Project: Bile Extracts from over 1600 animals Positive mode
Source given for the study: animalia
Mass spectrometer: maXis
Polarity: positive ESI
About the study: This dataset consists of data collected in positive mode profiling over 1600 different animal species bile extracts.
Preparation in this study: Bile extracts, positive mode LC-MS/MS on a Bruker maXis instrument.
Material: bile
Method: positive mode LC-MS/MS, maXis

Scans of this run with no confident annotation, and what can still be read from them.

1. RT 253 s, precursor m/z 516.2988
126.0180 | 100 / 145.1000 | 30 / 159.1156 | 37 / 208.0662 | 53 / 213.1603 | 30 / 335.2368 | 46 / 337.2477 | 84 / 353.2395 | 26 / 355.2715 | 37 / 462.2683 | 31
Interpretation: Ion C26H46NO7S+, likely [M+H]+ of C26H45NO7S; structure open. Class: Steroids and steroid derivatives.
Chance of each structure for C26H45NO7S [M+H]+: CC(CCC(=O)NCCS(=O)(=O)O)C1CCC2C3(O)CCC4CC(O)CCC4(C)C3CC(O)C12C 7%; taurohyocholic acid, CC(CCC(=O)NCCS(=O)(=O)O)C1CCC2C3C(O)C(O)C4CC(O)CCC4(C)C3CCC12C 7%; Taurocholic acid, CC(CCC(=O)NCCS(=O)(=O)O)C1CCC2C3C(O)CC4CC(O)CCC4(C)C3CC(O)C12C 5%; none of these 81%
Peak assignments: 126.0180 C5H4NO3+; 145.1000 C11H13+; 159.1156 C12H15+; 462.2683 C26H40NO4S+ (3 H2O lost)

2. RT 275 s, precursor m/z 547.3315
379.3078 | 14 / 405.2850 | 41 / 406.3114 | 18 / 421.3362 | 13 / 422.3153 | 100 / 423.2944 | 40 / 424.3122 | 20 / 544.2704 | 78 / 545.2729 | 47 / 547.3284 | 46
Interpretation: Ion formula probably C28H51O8S+. This scan alone may not settle the call. Some main peaks are unassigned, so the spectrum may be mixed.

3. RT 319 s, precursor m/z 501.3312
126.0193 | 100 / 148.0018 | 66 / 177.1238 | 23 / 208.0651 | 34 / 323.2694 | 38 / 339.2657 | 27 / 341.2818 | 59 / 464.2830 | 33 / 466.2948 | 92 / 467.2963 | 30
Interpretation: [M+NH4]+ of C26H45NO5S; probably Taurolithocholic acid, CC(CCC(=O)NCCS(=O)(=O)O)C1CCC2C3CCC4CC(O)CCC4(C)C3CCC12C or a near isomer. Class: Steroids and steroid derivatives. This scan alone may not settle the call.
Chance of each structure for C26H45NO5S [M+NH4]+: Taurolithocholic acid, CC(CCC(=O)NCCS(=O)(=O)O)C1CCC2C3CCC4CC(O)CCC4(C)C3CCC12C 21%; CC(CCC(=O)NCCS(=O)(=O)O)C1CCC2C3C(O)CC4CCCCC4(C)C3CCC12C 5%; CC(CCC(=O)NCCS(=O)(=O)O)C1CCC2C3CCC4CC(O)CCC4(C)C3CC(C)C12 3%; none of these 71%
Peak assignments: 126.0193 C5H4NO3+; 177.1238 C7H17N2O3+; 208.0651 C7H14NO4S+; 323.2694 C19H35N2O2+ (C7H14O3S lost); 466.2948 C26H44NO4S+ (H2O + NH3 lost)

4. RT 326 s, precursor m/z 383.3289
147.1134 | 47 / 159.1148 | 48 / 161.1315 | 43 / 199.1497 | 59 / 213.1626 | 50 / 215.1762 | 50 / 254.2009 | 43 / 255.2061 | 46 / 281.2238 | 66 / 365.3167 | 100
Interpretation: Ion C27H43O+, likely [M+H-2H2O]+ of C27H46O3; structure open.

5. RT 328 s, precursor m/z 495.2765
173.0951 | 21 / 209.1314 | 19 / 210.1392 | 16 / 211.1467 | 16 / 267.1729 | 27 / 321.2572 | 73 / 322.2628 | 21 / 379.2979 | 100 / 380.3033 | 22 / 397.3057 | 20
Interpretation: Ion formula probably C27H43O6S+. This scan alone may not settle the call.
Peak assignments: 173.0951 C12H13O+; 209.1314 C16H17+; 211.1467 C16H19+; 267.1729 C19H23O+; 321.2572 C24H33+ (C3H10O6S lost); 397.3057 C27H41O2+ (H2O4S lost)

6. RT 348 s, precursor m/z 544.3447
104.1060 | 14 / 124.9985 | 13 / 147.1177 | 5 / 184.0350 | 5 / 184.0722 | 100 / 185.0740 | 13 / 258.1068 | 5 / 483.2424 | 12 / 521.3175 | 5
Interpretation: Probably LPC 20:4, C28H50NO7P, as [M+H]+.
Peak assignments: 104.1060 C5H14NO+; 124.9985 C2H6O4P+; 147.1177 C11H15+; 184.0350 C4H11NO5P+; 184.0722 C5H15NO4P+

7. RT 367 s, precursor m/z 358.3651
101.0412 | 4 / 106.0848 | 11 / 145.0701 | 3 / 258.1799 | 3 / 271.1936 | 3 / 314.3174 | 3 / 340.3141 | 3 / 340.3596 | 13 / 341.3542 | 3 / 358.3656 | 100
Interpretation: Ion formula probably C22H48NO2+.
Peak assignments: 106.0848 C4H12NO2+; 340.3596 C22H46NO+ (H2O lost); 358.3656 C22H48NO2+ (precursor)

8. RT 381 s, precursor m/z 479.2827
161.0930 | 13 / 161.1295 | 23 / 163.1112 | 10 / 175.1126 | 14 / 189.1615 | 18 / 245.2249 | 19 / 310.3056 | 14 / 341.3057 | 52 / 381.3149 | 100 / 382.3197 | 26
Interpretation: No annotation.

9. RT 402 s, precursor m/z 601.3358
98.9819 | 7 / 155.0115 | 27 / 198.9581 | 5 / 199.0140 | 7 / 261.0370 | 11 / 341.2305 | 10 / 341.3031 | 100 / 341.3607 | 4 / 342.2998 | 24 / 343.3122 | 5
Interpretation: Probably LPI 18:0, C27H53O12P, as [M+H]+.
Peak assignments: 199.0140 C8H8O4P+; 341.2305 C19H33O5+; 341.3031 C21H41O3+

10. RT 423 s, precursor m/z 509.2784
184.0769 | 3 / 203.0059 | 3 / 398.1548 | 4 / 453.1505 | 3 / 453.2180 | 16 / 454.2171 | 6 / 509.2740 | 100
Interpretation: [M+Na]+ of C29H43O4P; best candidate, uncertain: CC(C)(C)c1cc2c(c(C(C)(C)C)c1)OP(=O)(O)Oc1c(cc(C(C)(C)C)cc1C(C)(C)C)C2. This ion alone may not settle the call.
Peak assignments: 453.2180 C25H35NaO4P+ (C4H8 lost); 509.2740 C29H43NaO4P+ (precursor)

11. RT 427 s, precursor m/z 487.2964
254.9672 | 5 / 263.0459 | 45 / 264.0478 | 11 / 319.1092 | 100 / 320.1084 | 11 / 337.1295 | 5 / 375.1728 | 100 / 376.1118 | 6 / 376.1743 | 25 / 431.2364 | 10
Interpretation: [M+H]+ of C29H43O4P; best candidate, uncertain: CC(C)(C)c1cc2c(c(C(C)(C)C)c1)OP(=O)(O)Oc1c(cc(C(C)(C)C)cc1C(C)(C)C)C2. Class: Organic phosphoric acids and derivatives.
Chance of each structure for C29H43O4P [M+H]+: CC(C)(C)c1cc2c(c(C(C)(C)C)c1)OP(=O)(O)Oc1c(cc(C(C)(C)C)cc1C(C)(C)C)C2 52%; CC(C)(C)c1ccc2c(C(C)(C)C)c1Cc1c(C(C)(C)C)ccc(c1C(C)(C)C)OP(=O)(O)O2 4%; COP1(=O)Oc2c(cc(C(C)(C)C)cc2C(C)(C)C)-c2cc(C(C)(C)C)cc(C(C)(C)C)c2O1 4%; CC(C)(C)c1cc2c(c(C(C)(C)C)c1)Cc1c(cc(C(C)(C)C)cc1C(C)(C)C)OP(=O)(O)O2 4%; none of these 36%
Peak assignments: 263.0459 C13H12O4P+; 319.1092 C17H20O4P+ (C12H24 lost); 375.1728 C21H28O4P+ (C8H16 lost); 431.2364 C25H36O4P+ (C4H8 lost)

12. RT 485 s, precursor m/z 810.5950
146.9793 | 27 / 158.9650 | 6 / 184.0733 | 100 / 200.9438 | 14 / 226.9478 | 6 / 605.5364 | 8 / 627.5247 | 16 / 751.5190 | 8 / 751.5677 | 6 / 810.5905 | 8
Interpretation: Probably PC 38:4, C46H84NO8P, as [M+H]+.
Peak assignments: 184.0733 C5H15NO4P+; 751.5190 C43H76O8P+ (C3H9N lost); 751.5677 C44H80O7P+ (C2H5NO lost); 810.5905 C46H85NO8P+ (precursor)

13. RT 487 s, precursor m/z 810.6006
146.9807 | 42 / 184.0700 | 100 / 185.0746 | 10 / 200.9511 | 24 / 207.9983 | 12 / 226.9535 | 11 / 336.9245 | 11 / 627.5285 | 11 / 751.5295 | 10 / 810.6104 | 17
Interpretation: Ion formula probably C46H85NO8P+.

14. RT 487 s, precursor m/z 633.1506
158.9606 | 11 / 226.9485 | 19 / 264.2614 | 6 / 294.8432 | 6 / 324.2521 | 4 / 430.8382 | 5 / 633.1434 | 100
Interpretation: Reads as siloxane background ion. This scan alone may not settle the call.

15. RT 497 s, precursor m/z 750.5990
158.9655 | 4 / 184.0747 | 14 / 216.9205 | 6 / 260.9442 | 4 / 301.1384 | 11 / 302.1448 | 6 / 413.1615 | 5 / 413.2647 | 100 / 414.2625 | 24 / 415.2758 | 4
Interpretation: Tentatively the lipid HexCer 35:0;O4 (C41H81NO10, [M+H]+). The selected precursor is its M+2 isotope peak.
